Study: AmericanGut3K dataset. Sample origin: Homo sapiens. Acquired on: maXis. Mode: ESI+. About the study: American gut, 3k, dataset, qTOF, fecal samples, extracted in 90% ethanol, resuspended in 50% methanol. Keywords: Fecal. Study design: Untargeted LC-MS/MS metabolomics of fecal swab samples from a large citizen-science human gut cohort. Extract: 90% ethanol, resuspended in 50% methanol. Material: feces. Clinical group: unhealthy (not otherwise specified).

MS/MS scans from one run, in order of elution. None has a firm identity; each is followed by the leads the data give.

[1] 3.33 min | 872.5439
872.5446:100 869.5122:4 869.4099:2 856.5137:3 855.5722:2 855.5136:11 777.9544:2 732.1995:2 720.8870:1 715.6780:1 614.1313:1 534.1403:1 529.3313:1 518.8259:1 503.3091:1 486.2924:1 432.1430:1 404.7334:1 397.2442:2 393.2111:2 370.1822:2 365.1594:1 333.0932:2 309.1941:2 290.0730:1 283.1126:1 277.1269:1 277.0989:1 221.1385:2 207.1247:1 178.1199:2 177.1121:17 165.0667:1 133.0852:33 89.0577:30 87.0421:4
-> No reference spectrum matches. No confident formula. Mass differences fit NH3 to 855.5136. Low-mass fragments fit 133.0852 C6H13O3+.

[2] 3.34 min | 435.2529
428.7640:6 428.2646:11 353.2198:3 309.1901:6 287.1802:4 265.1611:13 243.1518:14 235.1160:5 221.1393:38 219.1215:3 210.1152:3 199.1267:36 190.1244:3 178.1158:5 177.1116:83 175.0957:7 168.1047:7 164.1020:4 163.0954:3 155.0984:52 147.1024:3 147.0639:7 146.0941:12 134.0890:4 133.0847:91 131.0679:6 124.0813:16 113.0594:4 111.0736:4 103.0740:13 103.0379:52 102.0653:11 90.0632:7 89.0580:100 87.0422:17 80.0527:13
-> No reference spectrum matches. No confident formula. Low-mass fragments fit 103.0379 C4H7O3+, 102.0653 C3H8N3O+.

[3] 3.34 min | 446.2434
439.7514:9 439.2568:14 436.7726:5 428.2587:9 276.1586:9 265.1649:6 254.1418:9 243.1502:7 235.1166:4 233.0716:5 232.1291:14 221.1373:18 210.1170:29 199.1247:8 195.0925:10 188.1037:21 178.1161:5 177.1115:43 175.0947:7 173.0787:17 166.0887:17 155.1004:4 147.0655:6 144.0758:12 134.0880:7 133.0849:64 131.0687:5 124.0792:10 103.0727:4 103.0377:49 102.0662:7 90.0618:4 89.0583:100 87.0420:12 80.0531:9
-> Probably not a sample metabolite as such: magnesium adduct ion, MgC14H38N4O10+. Estimated probability 0.69.

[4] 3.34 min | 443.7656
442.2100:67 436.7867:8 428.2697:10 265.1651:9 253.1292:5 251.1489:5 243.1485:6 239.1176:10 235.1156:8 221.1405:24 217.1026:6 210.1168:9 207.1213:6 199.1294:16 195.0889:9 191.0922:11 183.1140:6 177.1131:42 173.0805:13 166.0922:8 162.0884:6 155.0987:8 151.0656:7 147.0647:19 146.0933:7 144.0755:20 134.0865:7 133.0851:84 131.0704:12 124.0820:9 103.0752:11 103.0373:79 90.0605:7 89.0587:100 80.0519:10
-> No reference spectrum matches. No confident formula. Low-mass fragments fit 144.0755 C5H10N3O2+, 131.0704 C6H11O3+, 103.0752 C5H11O2+, 89.0587 C4H9O2+.

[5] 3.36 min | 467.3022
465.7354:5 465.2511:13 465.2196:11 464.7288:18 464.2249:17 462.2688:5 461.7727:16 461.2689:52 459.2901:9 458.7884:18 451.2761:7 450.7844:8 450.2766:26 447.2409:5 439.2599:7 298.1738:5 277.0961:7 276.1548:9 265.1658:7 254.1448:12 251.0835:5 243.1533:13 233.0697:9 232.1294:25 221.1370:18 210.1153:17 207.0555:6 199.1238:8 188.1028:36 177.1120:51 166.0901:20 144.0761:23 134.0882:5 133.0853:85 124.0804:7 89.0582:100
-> Best ion formula, uncertain: C26H43O7+. This scan alone may not settle the call.

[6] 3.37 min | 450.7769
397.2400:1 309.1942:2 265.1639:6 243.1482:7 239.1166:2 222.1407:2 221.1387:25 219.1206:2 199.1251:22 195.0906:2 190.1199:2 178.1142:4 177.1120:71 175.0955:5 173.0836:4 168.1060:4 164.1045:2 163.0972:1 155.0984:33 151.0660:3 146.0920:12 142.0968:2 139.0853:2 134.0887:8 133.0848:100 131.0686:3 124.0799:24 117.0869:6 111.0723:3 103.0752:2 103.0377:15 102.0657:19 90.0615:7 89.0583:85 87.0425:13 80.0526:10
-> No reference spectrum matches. No confident formula. Low-mass fragments fit 103.0377 C4H7O3+, 102.0657 C3H8N3O+.

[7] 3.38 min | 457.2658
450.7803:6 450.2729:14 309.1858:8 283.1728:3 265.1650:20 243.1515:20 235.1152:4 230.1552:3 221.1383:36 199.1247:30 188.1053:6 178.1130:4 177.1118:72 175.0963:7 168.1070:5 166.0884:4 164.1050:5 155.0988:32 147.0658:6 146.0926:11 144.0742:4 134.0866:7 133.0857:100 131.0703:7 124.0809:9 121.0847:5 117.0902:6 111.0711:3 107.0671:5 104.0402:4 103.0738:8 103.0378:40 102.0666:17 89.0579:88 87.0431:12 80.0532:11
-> Best ion formula, uncertain: C20H41O11+. This scan alone may not settle the call. Estimated probability 0.75.
Peak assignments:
87.0431 = C4H7O2+
103.0378 = C4H7O3+
117.0902 = C6H13O2+
121.0847 = C5H13O3+
131.0703 = C6H11O3+
133.0857 = C6H13O3+
175.0963 = C8H15O4+
221.1383 = C10H21O5+

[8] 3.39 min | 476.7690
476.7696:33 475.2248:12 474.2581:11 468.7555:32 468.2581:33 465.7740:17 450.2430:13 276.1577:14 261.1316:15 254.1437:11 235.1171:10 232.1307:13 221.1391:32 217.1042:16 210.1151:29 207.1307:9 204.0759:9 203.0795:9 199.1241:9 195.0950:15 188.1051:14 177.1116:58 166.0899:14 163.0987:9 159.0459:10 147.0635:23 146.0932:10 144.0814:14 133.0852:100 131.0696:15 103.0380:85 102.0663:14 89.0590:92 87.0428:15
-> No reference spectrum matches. No confident formula. Low-mass fragments fit 133.0852 C6H13O3+, 131.0696 C6H11O3+, 103.0380 C4H7O3+, 89.0590 C4H9O2+.

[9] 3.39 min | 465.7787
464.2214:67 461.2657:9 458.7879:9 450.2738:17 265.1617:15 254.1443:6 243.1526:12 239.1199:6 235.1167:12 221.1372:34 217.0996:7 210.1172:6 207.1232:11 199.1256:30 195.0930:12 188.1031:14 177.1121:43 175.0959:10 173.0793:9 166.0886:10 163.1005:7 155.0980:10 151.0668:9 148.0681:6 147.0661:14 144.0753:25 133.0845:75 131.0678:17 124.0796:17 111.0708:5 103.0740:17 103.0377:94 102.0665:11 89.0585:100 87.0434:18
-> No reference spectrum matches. No confident formula. Low-mass fragments fit 144.0753 C5H10N3O2+, 103.0377 C4H7O3+, 89.0585 C4H9O2+, 87.0434 C4H7O2+.

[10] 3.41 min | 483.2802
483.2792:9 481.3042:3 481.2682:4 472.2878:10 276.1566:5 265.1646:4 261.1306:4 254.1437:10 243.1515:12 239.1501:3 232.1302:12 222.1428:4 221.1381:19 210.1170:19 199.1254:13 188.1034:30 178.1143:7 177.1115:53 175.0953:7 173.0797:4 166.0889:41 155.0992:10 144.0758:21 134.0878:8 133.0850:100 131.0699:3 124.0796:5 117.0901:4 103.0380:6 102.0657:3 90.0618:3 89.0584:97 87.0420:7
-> Best ion formula, uncertain: C22H43O11+. This ion alone may not settle the call. Estimated probability 0.59.
Peak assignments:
89.0584 = C4H9O2+
103.0380 = C4H7O3+
117.0901 = C6H13O2+
133.0850 = C6H13O3+
175.0953 = C8H15O4+
221.1381 = C10H21O5+
483.2792 = C22H43O11+ (precursor)

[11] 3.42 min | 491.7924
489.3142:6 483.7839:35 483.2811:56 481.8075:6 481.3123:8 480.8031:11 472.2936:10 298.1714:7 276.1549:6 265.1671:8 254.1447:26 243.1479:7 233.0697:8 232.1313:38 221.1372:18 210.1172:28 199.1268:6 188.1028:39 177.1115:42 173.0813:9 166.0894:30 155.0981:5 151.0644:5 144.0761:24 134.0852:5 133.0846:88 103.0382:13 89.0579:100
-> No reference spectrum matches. No confident formula. Low-mass fragments fit 144.0761 C5H10N3O2+, 103.0382 C4H7O3+.

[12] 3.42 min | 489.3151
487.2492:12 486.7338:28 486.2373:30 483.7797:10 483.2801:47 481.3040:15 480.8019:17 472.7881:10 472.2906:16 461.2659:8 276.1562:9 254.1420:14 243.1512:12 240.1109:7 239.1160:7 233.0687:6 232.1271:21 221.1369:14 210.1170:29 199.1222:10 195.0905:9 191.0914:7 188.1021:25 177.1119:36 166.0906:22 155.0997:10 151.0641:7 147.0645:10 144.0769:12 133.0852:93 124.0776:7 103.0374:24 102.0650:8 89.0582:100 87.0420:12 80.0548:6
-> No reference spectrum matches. No confident formula. Low-mass fragments fit 133.0852 C6H13O3+, 102.0650 C3H8N3O+.

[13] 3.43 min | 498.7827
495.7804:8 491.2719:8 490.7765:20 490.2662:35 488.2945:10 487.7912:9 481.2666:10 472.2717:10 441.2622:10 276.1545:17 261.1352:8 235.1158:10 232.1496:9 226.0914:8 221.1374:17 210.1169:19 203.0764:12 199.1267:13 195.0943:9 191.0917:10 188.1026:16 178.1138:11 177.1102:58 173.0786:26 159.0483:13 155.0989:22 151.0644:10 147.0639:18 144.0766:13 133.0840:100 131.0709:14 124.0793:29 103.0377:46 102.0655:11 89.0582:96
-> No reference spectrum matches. No confident formula. Low-mass fragments fit 103.0377 C4H7O3+, 102.0655 C3H8N3O+.

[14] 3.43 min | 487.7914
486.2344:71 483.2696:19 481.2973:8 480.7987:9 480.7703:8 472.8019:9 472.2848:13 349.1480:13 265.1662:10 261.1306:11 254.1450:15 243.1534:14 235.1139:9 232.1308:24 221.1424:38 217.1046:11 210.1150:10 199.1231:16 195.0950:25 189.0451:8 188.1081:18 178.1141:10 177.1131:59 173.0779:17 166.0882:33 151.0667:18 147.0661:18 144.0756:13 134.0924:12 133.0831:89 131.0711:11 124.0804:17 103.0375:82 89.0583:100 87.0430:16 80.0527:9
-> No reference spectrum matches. No confident formula. Low-mass fragments fit 144.0756 C5H10N3O2+, 87.0430 C4H7O2+.

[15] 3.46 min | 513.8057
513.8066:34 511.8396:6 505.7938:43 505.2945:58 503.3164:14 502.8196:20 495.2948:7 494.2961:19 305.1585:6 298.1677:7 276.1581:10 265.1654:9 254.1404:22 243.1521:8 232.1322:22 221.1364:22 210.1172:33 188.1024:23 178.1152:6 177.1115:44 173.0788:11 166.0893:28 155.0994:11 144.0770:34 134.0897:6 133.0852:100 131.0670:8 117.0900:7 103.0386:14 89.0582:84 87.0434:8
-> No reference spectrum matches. No confident formula. Low-mass fragments fit 133.0852 C6H13O3+, 103.0386 C4H7O3+, 87.0434 C4H7O2+.
